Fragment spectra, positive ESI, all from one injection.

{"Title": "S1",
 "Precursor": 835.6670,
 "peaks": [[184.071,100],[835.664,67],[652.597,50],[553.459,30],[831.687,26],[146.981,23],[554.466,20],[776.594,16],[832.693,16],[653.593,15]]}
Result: A weak lead: SM 44:4;O3, C49H93N2O7P, [M+H-H2O]+. Confidence 0.58. Observed at 747 s.
Annotated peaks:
  m/z 184.071 C5H15NO4P+
  m/z 554.466 C33H65NO3P+
  m/z 776.594 C46H83NO6P+ (loss of C3H9N)
  m/z 835.664 C49H92N2O6P+ (precursor)

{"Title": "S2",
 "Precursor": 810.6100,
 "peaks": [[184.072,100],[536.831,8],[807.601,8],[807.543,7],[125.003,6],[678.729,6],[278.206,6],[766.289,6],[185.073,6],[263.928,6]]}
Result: C46H85NO8P+; most likely C46H84NO8P as [M+H]+. No structure assigned. Likely class: Glycerophospholipids. Confidence 0.82. Observed at 728 s.
Annotated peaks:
  m/z 184.072 C5H15NO4P+

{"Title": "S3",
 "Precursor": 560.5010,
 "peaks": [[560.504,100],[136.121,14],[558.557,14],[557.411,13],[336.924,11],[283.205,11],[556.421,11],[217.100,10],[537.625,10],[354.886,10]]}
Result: Best ion formula, uncertain: C34H67NNaO3+. This ion alone may not settle the call. Observed at 791 s.

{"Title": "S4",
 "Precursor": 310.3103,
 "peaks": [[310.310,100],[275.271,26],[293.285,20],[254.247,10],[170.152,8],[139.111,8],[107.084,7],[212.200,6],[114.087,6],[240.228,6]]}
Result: Likely the lipid FA 20:1 amide (C20H39NO, [M+H]+). Confidence 0.72. Observed at 754 s.
Annotated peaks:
  m/z 107.084 C8H11+
  m/z 139.111 C9H15O+ (loss of C11H25N)
  m/z 170.152 C10H20NO+ (loss of C10H20)
  m/z 212.200 C13H26NO+ (loss of C7H14)
  m/z 254.247 C16H32NO+ (loss of C4H8)
  m/z 275.271 C20H35+ (loss of H2O + NH3)
  m/z 293.285 C20H37O+ (loss of NH3)
  m/z 310.310 C20H40NO+ (precursor)

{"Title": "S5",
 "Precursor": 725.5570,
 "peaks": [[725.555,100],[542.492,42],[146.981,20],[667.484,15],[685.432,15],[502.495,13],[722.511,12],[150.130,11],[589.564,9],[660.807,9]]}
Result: Best ion formula, uncertain: C41H78N2O6P+. This scan alone may not settle the call. Observed at 786 s.

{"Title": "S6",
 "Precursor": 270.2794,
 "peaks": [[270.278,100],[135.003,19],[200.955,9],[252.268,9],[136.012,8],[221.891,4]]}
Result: Best ion formula, uncertain: C17H36NO+. Observed at 785 s.

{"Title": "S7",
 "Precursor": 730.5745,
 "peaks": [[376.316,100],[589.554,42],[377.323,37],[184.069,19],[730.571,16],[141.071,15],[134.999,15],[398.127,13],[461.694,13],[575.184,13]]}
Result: Best ion formula, uncertain: C41H81NO7P+. This scan alone may not settle the call. Observed at 710 s.

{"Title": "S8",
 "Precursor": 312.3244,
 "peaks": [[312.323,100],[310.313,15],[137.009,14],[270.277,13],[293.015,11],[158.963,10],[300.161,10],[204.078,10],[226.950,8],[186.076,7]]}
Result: Best ion formula, uncertain: C20H42NO+. This scan alone may not settle the call. Observed at 773 s.

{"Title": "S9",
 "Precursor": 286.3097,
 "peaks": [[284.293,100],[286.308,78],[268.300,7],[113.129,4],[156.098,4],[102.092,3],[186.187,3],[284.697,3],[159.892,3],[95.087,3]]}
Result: Best ion formula, uncertain: C18H40NO+. This scan alone may not settle the call. Observed at 746 s.

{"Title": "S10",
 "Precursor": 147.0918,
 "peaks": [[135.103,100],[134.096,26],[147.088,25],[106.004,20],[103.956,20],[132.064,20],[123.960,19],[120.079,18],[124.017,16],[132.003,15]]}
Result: Neutral losses: HCN to 120.079. Observed at 685 s.

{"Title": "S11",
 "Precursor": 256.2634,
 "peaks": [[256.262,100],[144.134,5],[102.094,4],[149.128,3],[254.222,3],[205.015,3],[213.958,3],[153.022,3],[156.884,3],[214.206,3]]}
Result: Best ion formula, uncertain: C16H34NO+. This scan alone may not settle the call. Observed at 676 s.

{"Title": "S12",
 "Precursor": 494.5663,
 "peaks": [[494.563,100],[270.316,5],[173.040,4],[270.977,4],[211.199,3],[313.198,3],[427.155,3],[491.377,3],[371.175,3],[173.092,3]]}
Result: Best ion formula, uncertain: C34H72N+. This scan alone may not settle the call. Observed at 741 s.

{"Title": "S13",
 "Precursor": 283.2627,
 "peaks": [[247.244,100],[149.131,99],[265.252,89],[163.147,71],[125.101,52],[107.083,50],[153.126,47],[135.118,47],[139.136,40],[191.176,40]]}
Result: Composition C18H35O2+; not identified further. Much of the strong signal is not assigned to this ion. Observed at 750 s.

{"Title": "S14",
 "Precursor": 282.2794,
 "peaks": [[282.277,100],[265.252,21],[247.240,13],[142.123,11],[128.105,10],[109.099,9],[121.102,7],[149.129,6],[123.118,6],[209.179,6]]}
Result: Likely the lipid FA 18:1 amide (C18H35NO, [M+H]+). Confidence 0.75. Observed at 704 s.
Annotated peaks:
  m/z 109.099 C8H13+ (loss of C10H23NO)
  m/z 121.102 C9H13+ (loss of C9H23NO)
  m/z 123.118 C9H15+ (loss of C9H21NO)
  m/z 128.105 C7H14NO+ (loss of C11H22)
  m/z 142.123 C8H16NO+ (loss of C10H20)
  m/z 247.240 C18H31+ (loss of H2O + NH3)
  m/z 265.252 C18H33O+ (loss of NH3)
  m/z 282.277 C18H36NO+ (precursor)

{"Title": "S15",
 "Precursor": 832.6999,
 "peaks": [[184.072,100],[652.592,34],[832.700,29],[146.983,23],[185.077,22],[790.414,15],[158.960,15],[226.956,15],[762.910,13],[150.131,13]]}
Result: Best ion formula, uncertain: C47H96N2O7P+. Observed at 747 s.

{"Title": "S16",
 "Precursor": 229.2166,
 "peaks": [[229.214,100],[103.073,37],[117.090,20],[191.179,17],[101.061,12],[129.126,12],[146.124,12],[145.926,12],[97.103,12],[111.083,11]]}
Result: Best ion formula, uncertain: C14H29O2+. Observed at 672 s.

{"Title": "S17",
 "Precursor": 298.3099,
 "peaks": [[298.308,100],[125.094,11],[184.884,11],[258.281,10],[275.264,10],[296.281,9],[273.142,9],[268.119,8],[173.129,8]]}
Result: Best ion formula, uncertain: C19H40NO+. This scan alone may not settle the call. Observed at 787 s.

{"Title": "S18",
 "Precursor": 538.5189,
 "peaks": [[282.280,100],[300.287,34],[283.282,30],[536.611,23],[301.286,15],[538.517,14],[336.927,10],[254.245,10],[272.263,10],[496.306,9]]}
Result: Best ion formula, uncertain: C34H68NO3+. Confidence 0.87. Observed at 798 s.
Annotated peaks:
  m/z 254.245 C16H32NO+
  m/z 282.280 C18H36NO+
  m/z 300.287 C18H38NO2+
  m/z 538.517 C34H68NO3+ (precursor)

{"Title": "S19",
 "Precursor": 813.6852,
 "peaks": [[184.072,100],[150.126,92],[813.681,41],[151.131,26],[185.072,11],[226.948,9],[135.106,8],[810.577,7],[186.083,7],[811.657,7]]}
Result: Likely the lipid SM 42:2;O2 (C47H93N2O6P, [M+H]+). Confidence 0.75. Observed at 798 s.
Annotated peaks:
  m/z 150.126 C10H16N+
  m/z 184.072 C5H15NO4P+
  m/z 813.681 C47H94N2O6P+ (precursor)

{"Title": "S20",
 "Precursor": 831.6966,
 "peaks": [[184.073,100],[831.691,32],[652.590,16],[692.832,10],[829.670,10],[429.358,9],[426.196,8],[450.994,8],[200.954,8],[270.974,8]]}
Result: A weak lead: SM 42:1;O3, C47H95N2O7P, [M+H]+. Confidence 0.58. Observed at 763 s.
Annotated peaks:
  m/z 184.073 C5H15NO4P+
  m/z 831.691 C47H96N2O7P+ (precursor)

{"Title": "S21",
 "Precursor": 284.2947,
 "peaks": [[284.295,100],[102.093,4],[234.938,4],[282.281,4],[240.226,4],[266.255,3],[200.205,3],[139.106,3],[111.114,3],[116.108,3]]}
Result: Best ion formula, uncertain: C18H38NO+. Observed at 748 s.

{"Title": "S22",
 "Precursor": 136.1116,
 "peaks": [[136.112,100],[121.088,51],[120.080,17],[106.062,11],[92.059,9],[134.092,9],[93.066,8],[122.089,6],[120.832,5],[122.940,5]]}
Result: Composition C9H14N+; not identified further. Likely class: Pyridines and derivatives. This scan alone may not settle the call. Confidence 0.96. Observed at 696 s.
Annotated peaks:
  m/z 120.080 C8H10N+ (loss of CH4)
  m/z 136.112 C9H14N+ (precursor)

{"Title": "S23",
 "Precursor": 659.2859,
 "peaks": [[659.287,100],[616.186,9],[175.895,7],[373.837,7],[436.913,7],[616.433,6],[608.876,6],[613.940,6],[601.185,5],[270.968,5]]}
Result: Best ion formula, uncertain: C33H50NaO8P2+. This ion alone may not settle the call. Observed at 733 s.

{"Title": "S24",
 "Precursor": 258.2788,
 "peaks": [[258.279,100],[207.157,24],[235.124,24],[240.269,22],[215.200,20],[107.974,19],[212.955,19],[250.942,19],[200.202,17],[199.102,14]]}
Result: Best ion formula, uncertain: C16H36NO+. This scan alone may not settle the call. Much of the strong signal is not assigned to this ion. Observed at 683 s.

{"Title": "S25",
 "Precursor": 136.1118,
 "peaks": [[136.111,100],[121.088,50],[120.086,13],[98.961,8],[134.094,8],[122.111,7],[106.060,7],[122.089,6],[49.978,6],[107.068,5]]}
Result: Composition C9H14N+; not identified further. This scan alone may not settle the call. Observed at 727 s.

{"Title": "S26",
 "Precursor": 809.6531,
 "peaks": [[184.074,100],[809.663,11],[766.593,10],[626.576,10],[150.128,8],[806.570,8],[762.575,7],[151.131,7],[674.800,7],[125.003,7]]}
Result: Best ion formula, uncertain: C47H90N2O6P+. Confidence 0.61. Observed at 782 s.
Annotated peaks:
  m/z 150.128 C10H16N+

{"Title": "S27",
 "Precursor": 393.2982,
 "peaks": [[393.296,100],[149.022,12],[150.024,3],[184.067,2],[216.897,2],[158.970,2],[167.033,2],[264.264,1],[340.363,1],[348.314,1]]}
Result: Best ion formula, uncertain: C22H42NaO4+. This scan alone may not settle the call. Observed at 794 s.

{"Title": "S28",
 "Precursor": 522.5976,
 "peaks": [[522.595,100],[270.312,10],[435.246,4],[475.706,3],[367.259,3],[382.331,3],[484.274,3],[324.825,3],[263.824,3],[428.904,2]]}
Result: Best ion formula, uncertain: C36H76N+. This scan alone may not settle the call. Observed at 730 s.

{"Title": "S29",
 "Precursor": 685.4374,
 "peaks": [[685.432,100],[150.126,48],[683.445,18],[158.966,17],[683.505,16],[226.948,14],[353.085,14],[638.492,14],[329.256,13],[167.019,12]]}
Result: Composition C42H63NaO4P+; not identified further. This ion alone may not settle the call. Much of the strong signal is not assigned to this ion. Observed at 797 s.

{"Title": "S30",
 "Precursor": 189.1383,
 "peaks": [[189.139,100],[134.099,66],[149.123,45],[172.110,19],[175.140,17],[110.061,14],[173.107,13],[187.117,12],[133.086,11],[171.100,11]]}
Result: Composition C12H17N2+; not identified further. This scan alone may not settle the call. Much of the strong signal is not assigned to this ion. Observed at 777 s.

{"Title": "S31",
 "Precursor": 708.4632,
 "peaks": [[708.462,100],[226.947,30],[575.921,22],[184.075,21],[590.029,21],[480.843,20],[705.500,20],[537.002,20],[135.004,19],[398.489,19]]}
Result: Best ion formula, uncertain: C39H67NO8P+. This scan alone may not settle the call. Much of the strong signal is not assigned to this ion. Observed at 772 s.

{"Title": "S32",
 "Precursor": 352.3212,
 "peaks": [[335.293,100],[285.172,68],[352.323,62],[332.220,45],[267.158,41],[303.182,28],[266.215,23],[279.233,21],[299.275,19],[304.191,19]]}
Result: Best ion formula, uncertain: C22H42NO2+. This scan alone may not settle the call. Much of the strong signal is not assigned to this ion. Observed at 672 s.

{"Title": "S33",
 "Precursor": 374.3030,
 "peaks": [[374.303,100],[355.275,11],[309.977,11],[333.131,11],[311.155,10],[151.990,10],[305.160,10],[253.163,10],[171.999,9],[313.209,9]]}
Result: Best ion formula, uncertain: C22H41NNaO2+. This ion alone may not settle the call. Observed at 668 s.

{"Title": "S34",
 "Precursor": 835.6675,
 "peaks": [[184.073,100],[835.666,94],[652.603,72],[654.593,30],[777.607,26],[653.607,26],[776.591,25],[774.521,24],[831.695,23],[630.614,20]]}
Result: Best ion formula, uncertain: C47H93N2NaO6P+. Confidence 0.58. Observed at 780 s.
Annotated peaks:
  m/z 776.591 C44H84NNaO6P+ (loss of C3H9N)
  m/z 777.607 C45H87NaO6P+ (loss of C2H6N2)
  m/z 835.666 C47H93N2NaO6P+ (precursor)

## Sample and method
Species: Streptococcus mitis
Acquired on: maXis
This injection: material: biofilm extract
Project: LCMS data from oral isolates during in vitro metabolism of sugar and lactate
Tags: oral bacteria
MassIVE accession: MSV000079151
